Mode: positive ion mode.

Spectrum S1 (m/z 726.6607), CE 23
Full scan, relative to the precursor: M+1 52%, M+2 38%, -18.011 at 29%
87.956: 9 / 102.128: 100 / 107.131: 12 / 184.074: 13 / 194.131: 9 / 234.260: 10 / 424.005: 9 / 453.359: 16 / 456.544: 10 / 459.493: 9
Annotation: Best ion formula, uncertain: C44H88NO6+. tR 8.7 min.
Peak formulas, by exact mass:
459.493: C33H63+
184.074: C9H12O4+•
102.128: C6H16N+

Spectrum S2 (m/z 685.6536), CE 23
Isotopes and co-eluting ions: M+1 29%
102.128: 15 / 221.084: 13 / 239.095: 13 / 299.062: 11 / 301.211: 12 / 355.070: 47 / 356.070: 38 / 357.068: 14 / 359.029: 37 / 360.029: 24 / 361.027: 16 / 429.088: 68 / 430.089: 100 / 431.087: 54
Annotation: Reads as siloxane background ion. tR 8.7 min.

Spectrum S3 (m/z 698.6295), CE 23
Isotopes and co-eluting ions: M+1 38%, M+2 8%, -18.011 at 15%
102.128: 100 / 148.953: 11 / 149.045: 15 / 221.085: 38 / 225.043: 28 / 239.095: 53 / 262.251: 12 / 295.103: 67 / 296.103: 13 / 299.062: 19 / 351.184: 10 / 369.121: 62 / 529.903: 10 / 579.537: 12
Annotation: Best ion formula, uncertain: C42H84NO6+. A better scan would help confirm this. tR 8.7 min.

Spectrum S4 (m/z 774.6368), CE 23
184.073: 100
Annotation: Likely the lipid PC O-36:1 (C44H88NO7P, [M+H]+). The spectrum may be mixed. tR 8.7 min.
Peak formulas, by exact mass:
184.073: C5H15NO4P+

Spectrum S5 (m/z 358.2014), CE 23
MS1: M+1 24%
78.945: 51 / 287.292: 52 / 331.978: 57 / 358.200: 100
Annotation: Best ion formula, uncertain: C21H28NO4+. A better scan would help confirm this. tR 8.7 min.

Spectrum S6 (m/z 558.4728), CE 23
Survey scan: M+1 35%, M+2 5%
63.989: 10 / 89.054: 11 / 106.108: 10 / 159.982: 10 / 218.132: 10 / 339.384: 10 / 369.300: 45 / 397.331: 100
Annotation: Best ion formula, uncertain: C32H64NO6+. tR 8.7 min.
Peak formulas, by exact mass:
397.331: C24H45O4+
369.300: C22H41O4+

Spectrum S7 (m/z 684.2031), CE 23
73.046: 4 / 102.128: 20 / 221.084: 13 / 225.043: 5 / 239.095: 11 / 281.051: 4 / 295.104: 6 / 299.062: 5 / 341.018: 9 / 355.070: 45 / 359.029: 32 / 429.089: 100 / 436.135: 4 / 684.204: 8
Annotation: Reads as siloxane background ion. The spectrum may be mixed. tR 8.7 min.

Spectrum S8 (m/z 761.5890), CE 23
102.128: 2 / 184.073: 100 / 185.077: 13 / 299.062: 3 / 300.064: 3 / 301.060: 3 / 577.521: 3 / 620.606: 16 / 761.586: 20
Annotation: Likely the lipid PC 34:1 (C42H82NO8P, [M+H]+). The selected precursor is its M+1 isotope peak. The spectrum may be mixed. tR 8.8 min.

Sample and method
Source: Homo sapiens
MS platform: Thermo Orbitrap Exploris 240
Material: cultured fibroblast cells
Strain: HFF-hTERT fibroblasts
Treatment: HCMV infection (TB40/E-GFP)
Time: 72 hours post infection
Sample: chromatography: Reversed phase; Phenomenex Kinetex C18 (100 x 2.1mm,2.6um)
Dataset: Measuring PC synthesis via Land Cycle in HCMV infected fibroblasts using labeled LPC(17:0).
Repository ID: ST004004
